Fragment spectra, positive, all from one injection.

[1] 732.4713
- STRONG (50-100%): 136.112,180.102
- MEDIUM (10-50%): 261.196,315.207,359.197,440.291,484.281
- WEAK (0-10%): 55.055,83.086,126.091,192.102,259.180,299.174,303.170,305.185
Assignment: Low-mass fragments fit 136.112 C9H14N+, 83.086 C6H11+. RT 5.0 min.

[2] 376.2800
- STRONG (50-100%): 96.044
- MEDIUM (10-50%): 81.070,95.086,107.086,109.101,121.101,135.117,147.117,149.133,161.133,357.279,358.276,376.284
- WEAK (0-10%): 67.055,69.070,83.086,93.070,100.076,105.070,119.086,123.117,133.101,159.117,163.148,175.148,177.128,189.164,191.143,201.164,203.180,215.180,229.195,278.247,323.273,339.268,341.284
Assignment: Ranked ion formulas (unconfirmed): C18H38N3O5+ (77% of fragment height). Low-mass fragments fit 163.148 C12H19+, 161.133 C12H17+, 159.117 C12H15+, 149.133 C11H17+, 147.117 C11H15+, 135.117 C10H15+, 119.086 C9H11+, 109.101 C8H13+, 107.086 C8H11+, 105.070 C8H9+, 95.086 C7H11+, 93.070 C7H9+, 83.086 C6H11+, 81.070 C6H9+, 69.070 C5H9+, 67.055 C5H7+. RT 5.0 min.

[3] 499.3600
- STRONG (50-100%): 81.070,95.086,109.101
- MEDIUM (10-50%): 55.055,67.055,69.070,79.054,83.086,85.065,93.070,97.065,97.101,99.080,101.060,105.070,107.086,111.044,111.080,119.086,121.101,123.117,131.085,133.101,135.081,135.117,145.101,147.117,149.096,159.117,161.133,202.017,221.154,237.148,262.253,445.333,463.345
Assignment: Low-mass fragments fit 161.133 C12H17+, 159.117 C12H15+, 147.117 C11H15+, 145.101 C11H13+, 135.117 C10H15+, 131.085 C10H11+, 123.117 C9H15+, 119.086 C9H11+, 109.101 C8H13+, 107.086 C8H11+, 105.070 C8H9+, 97.101 C7H13+, 95.086 C7H11+, 93.070 C7H9+, 83.086 C6H11+, 81.070 C6H9+, 79.054 C6H7+, 69.070 C5H9+, 67.055 C5H7+, 55.055 C4H7+. RT 5.0 min.

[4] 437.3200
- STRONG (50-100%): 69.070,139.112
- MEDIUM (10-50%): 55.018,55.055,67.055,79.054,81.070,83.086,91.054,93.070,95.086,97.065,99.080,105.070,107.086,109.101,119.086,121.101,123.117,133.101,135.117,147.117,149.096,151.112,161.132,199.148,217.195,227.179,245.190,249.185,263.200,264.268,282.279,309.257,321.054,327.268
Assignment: Ranked ion formulas (unconfirmed): C25H45N2O2S+ (100% of fragment height). Low-mass fragments fit 161.132 C12H17+, 147.117 C11H15+, 135.117 C10H15+, 123.117 C9H15+, 119.086 C9H11+, 109.101 C8H13+, 107.086 C8H11+, 105.070 C8H9+, 95.086 C7H11+, 93.070 C7H9+, 91.054 C7H7+, 83.086 C6H11+, 81.070 C6H9+, 79.054 C6H7+, 69.070 C5H9+, 67.055 C5H7+, 55.055 C4H7+, 55.018 C3H3O+. RT 5.1 min.

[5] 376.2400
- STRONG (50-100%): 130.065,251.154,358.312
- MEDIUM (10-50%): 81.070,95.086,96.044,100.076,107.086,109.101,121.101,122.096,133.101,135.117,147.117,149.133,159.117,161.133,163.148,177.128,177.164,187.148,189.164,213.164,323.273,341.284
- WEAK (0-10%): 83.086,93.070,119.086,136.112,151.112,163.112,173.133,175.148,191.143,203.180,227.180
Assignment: Low-mass fragments fit 173.133 C13H17+, 163.148 C12H19+, 161.133 C12H17+, 159.117 C12H15+, 149.133 C11H17+, 147.117 C11H15+, 136.112 C9H14N+, 135.117 C10H15+, 130.065 C9H8N+, 122.096 C8H12N+, 119.086 C9H11+, 109.101 C8H13+, 107.086 C8H11+, 95.086 C7H11+, 93.070 C7H9+, 83.086 C6H11+, 81.070 C6H9+. Often a marker: 130.065 (indole methylene); isomers are possible. RT 5.1 min.

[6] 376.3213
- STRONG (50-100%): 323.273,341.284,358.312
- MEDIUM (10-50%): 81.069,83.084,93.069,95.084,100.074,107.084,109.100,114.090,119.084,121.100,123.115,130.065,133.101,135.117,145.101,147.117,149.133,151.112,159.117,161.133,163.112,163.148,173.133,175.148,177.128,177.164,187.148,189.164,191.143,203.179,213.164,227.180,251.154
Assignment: Tentatively CC(CCC(N)=O)C1CCC2C3CCC4CC(O)CCC4(C)C3CCC12C or a related isomer (C24H41NO2, [M+H]+). Confidence 0.52. RT 5.1 min.
Peaks:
- 130.065 C9H8N+
- 135.117 C10H15+
- 145.101 C11H13+
- 147.117 C11H15+
- 149.133 C11H17+
- 151.112 C10H15O+
- 159.117 C12H15+
- 161.133 C12H17+
- 163.112 C11H15O+
- 163.148 C12H19+
- 173.133 C13H17+
- 175.148 C13H19+
- 177.128 C12H17O+ (C12H25NO lost)
- 177.164 C13H21+ (C11H21NO2 lost)
- 187.148 C14H19+ (C10H23NO2 lost)
- 189.164 C14H21+ (C10H21NO2 lost)
- 191.143 C13H19O+ (C11H23NO lost)
- 203.179 C15H23+ (C9H19NO2 lost)
- 323.273 C24H35+ (2 H2O + NH3 lost)
- 341.284 C24H37O+ (H2O + NH3 lost)
- 358.312 C24H40NO+ (H2O lost)
Candidates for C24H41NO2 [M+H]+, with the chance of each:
- CC(CCC(N)=O)C1CCC2C3CCC4CC(O)CCC4(C)C3CCC12C: 0.36
- CC(CCC(N)=O)C1CCC2C3C(O)CC4CCCCC4(C)C3CCC12C: 0.13
- not listed: 0.51

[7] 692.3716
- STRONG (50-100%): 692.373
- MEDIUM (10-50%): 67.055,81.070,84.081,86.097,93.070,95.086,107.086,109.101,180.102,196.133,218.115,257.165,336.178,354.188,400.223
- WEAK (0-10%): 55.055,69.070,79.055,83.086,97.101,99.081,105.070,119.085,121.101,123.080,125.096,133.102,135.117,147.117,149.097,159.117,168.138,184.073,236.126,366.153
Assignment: Ion C33H55N3NaO11+, likely [M+Na]+ of C33H55N3O11; structure open. Likely class: Peptidomimetics. Another ion of the same compound would help confirm this. Confidence 0.87. RT 5.1 min.
Peaks:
- 55.055 C4H7+
- 67.055 C5H7+
- 69.070 C5H9+
- 79.055 C6H7+
- 81.070 C6H9+
- 83.086 C6H11+
- 84.081 C5H10N+
- 86.097 C5H12N+
- 93.070 C7H9+
- 95.086 C7H11+
- 97.101 C7H13+
- 99.081 C6H11O+
- 105.070 C8H9+
- 107.086 C8H11+
- 109.101 C8H13+
- 119.085 C9H11+
- 123.080 C8H11O+
- 125.096 C8H13O+
- 135.117 C10H15+
- 147.117 C11H15+
- 149.097 C10H13O+
- 159.117 C12H15+
- 168.138 C10H18NO+
- 180.102 C10H14NO2+
- 184.073 C10H11NNaO+
- 196.133 C11H18NO2+
- 218.115 C11H17NNaO2+
- 236.126 C11H19NNaO3+
- 257.165 C16H21N2O+
- 692.373 C33H55N3NaO11+ precursor

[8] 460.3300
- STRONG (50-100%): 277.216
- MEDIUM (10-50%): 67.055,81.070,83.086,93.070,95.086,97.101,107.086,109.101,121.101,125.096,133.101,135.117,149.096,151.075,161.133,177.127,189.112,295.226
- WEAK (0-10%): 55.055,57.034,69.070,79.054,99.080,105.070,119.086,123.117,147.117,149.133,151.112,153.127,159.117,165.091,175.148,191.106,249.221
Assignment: Low-mass fragments fit 161.133 C12H17+, 159.117 C12H15+, 149.133 C11H17+, 147.117 C11H15+, 135.117 C10H15+, 123.117 C9H15+, 119.086 C9H11+, 109.101 C8H13+, 107.086 C8H11+, 105.070 C8H9+, 97.101 C7H13+, 95.086 C7H11+, 93.070 C7H9+, 83.086 C6H11+, 81.070 C6H9+, 79.054 C6H7+, 69.070 C5H9+, 67.055 C5H7+, 57.034 C3H5O+, 55.055 C4H7+. RT 5.2 min.

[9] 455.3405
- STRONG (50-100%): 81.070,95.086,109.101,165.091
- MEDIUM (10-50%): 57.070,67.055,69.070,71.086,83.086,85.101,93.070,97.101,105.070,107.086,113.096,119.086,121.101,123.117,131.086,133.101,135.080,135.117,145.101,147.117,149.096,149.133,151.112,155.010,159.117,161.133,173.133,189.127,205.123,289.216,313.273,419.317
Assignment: Low-mass fragments fit 173.133 C13H17+, 161.133 C12H17+, 159.117 C12H15+, 149.133 C11H17+, 147.117 C11H15+, 145.101 C11H13+, 135.117 C10H15+, 131.086 C10H11+, 123.117 C9H15+, 119.086 C9H11+, 109.101 C8H13+, 107.086 C8H11+, 105.070 C8H9+, 97.101 C7H13+, 95.086 C7H11+, 93.070 C7H9+, 85.101 C6H13+, 83.086 C6H11+, 81.070 C6H9+, 71.086 C5H11+, 69.070 C5H9+, 67.055 C5H7+, 57.070 C4H9+. RT 5.2 min.

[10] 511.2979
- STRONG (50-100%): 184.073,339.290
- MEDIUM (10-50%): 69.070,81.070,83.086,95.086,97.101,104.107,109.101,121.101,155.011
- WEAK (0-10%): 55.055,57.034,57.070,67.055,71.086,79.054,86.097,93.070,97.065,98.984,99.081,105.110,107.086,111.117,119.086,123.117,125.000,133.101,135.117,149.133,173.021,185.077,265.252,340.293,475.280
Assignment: Low-mass fragments fit 149.133 C11H17+, 135.117 C10H15+, 109.101 C8H13+, 107.086 C8H11+, 104.107 C5H14NO+, 97.101 C7H13+, 95.086 C7H11+, 93.070 C7H9+, 86.097 C5H12N+, 83.086 C6H11+, 81.070 C6H9+, 69.070 C5H9+, 67.055 C5H7+, 57.070 C4H9+, 57.034 C3H5O+, 55.055 C4H7+. Often a marker: 104.107 (choline); isomers are possible. RT 5.2 min.

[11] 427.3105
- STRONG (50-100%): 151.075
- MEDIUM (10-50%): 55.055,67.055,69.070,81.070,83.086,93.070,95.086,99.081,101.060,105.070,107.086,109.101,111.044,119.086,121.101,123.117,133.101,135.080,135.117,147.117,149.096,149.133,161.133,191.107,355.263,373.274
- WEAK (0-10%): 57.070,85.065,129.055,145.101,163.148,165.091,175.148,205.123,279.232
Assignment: Ranked ion formulas (unconfirmed): C22H43N4O2S+ (100% of fragment height). Low-mass fragments fit 163.148 C12H19+, 161.133 C12H17+, 149.133 C11H17+, 147.117 C11H15+, 145.101 C11H13+, 135.117 C10H15+, 123.117 C9H15+, 119.086 C9H11+, 109.101 C8H13+, 107.086 C8H11+, 105.070 C8H9+, 95.086 C7H11+, 93.070 C7H9+, 83.086 C6H11+, 81.070 C6H9+, 69.070 C5H9+, 67.055 C5H7+, 57.070 C4H9+, 55.055 C4H7+. RT 5.2 min.

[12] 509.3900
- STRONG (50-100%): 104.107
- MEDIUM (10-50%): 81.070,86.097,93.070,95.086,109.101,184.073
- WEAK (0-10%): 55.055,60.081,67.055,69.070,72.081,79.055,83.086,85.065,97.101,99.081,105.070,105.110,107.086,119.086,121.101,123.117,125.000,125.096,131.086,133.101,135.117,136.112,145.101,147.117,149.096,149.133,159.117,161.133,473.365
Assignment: Low-mass fragments fit 147.117 C11H15+, 145.101 C11H13+, 135.117 C10H15+, 123.117 C9H15+, 119.086 C9H11+, 109.101 C8H13+, 107.086 C8H11+, 105.070 C8H9+, 104.107 C5H14NO+, 97.101 C7H13+, 95.086 C7H11+, 93.070 C7H9+, 86.097 C5H12N+, 83.086 C6H11+, 81.070 C6H9+, 69.070 C5H9+, 67.055 C5H7+. Often a marker: 104.107 (choline); isomers are possible. RT 5.2 min.

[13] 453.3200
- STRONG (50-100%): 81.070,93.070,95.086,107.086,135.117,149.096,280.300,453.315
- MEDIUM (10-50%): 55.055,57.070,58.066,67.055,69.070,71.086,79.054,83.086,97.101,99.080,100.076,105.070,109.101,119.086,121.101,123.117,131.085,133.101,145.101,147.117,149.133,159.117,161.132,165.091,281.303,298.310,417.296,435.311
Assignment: Precursor loses H2O to 435.311. Low-mass fragments fit 161.132 C12H17+, 159.117 C12H15+, 149.133 C11H17+, 147.117 C11H15+, 145.101 C11H13+, 135.117 C10H15+, 131.085 C10H11+, 123.117 C9H15+, 119.086 C9H11+, 109.101 C8H13+, 107.086 C8H11+, 105.070 C8H9+, 97.101 C7H13+, 95.086 C7H11+, 93.070 C7H9+, 83.086 C6H11+, 81.070 C6H9+, 79.054 C6H7+, 71.086 C5H11+, 69.070 C5H9+, 67.055 C5H7+, 58.066 C3H8N+, 57.070 C4H9+, 55.055 C4H7+. RT 5.3 min.

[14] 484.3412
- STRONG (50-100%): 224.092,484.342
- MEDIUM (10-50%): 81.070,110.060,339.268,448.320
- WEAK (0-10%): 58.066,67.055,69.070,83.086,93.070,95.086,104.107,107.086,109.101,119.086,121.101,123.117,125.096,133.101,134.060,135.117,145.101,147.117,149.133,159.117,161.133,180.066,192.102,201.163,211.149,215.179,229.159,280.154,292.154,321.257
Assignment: Ion formula probably C30H46NO4+. A better scan would help confirm this. Confidence 0.88. RT 5.3 min.
Peaks:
- 58.066 C3H8N+
- 67.055 C5H7+
- 69.070 C5H9+
- 81.070 C6H9+
- 83.086 C6H11+
- 93.070 C7H9+
- 95.086 C7H11+
- 104.107 C5H14NO+
- 107.086 C8H11+
- 109.101 C8H13+
- 110.060 C6H8NO+
- 119.086 C9H11+
- 123.117 C9H15+
- 125.096 C8H13O+
- 134.060 C8H8NO+
- 135.117 C10H15+
- 145.101 C11H13+
- 147.117 C11H15+
- 149.133 C11H17+
- 159.117 C12H15+
- 161.133 C12H17+
- 180.066 C9H10NO3+
- 192.102 C11H14NO2+
- 201.163 C15H21+
- 211.149 C16H19+
- 215.179 C16H23+
- 224.092 C11H14NO4+
- 229.159 C16H21O+
- 280.154 C15H22NO4+
- 292.154 C16H22NO4+ (C14H24 lost)
- 321.257 C24H33+ (C6H13NO4 lost)
- 339.268 C24H35O+ (C6H11NO3 lost)
- 448.320 C30H42NO2+ (2 H2O lost)
- 484.342 C30H46NO4+ precursor

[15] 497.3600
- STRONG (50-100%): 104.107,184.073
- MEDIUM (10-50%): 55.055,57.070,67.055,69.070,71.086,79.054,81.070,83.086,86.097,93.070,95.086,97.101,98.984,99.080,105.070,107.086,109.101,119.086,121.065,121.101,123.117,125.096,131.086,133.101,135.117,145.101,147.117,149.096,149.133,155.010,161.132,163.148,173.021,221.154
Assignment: Low-mass fragments fit 163.148 C12H19+, 161.132 C12H17+, 149.133 C11H17+, 147.117 C11H15+, 145.101 C11H13+, 135.117 C10H15+, 131.086 C10H11+, 123.117 C9H15+, 119.086 C9H11+, 109.101 C8H13+, 107.086 C8H11+, 105.070 C8H9+, 104.107 C5H14NO+, 97.101 C7H13+, 95.086 C7H11+, 93.070 C7H9+, 86.097 C5H12N+, 83.086 C6H11+, 81.070 C6H9+, 79.054 C6H7+, 71.086 C5H11+, 69.070 C5H9+, 67.055 C5H7+, 57.070 C4H9+, 55.055 C4H7+. Often a marker: 104.107 (choline); isomers are possible. RT 5.3 min.

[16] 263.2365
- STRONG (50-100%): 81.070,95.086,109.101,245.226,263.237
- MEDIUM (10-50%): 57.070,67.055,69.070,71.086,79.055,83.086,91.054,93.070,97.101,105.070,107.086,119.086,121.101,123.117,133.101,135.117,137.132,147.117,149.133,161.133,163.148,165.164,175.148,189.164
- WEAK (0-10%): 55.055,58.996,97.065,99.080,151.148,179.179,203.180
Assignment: The ion is C18H31O+. Confidence 1.00. RT 5.3 min.
Peaks:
- 55.055 C4H7+
- 57.070 C4H9+
- 67.055 C5H7+ (C13H24O lost)
- 69.070 C5H9+ (C13H22O lost)
- 71.086 C5H11+ (C13H20O lost)
- 79.055 C6H7+ (C12H24O lost)
- 81.070 C6H9+ (C12H22O lost)
- 83.086 C6H11+ (C12H20O lost)
- 91.054 C7H7+ (C11H24O lost)
- 93.070 C7H9+ (C11H22O lost)
- 95.086 C7H11+ (C11H20O lost)
- 97.065 C6H9O+ (C12H22 lost)
- 97.101 C7H13+ (C11H18O lost)
- 99.080 C6H11O+ (C12H20 lost)
- 105.070 C8H9+ (C10H22O lost)
- 107.086 C8H11+ (C10H20O lost)
- 109.101 C8H13+ (C10H18O lost)
- 119.086 C9H11+ (C9H20O lost)
- 123.117 C9H15+ (C9H16O lost)
- 135.117 C10H15+ (C8H16O lost)
- 137.132 C10H17+ (C8H14O lost)
- 147.117 C11H15+ (C7H16O lost)
- 149.133 C11H17+ (C7H14O lost)
- 151.148 C11H19+ (C7H12O lost)
- 161.133 C12H17+ (C6H14O lost)
- 163.148 C12H19+ (C6H12O lost)
- 165.164 C12H21+ (C6H10O lost)
- 175.148 C13H19+ (C5H12O lost)
- 179.179 C13H23+ (C5H8O lost)
- 189.164 C14H21+ (C4H10O lost)
- 203.180 C15H23+ (C3H8O lost)
- 245.226 C18H29+ (H2O lost)
- 263.237 C18H31O+ precursor

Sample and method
Species: Homo sapiens
Instrument: Q Exactive
Preparation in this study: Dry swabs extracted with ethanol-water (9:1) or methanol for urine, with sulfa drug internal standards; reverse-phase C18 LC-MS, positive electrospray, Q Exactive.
Extract: ethanol-water (9:1)
Clinical group: healthy
Material: feces
Method: C18 positive ESI, Q Exactive
Study: Amerindians UrbanizationGradient
Accession: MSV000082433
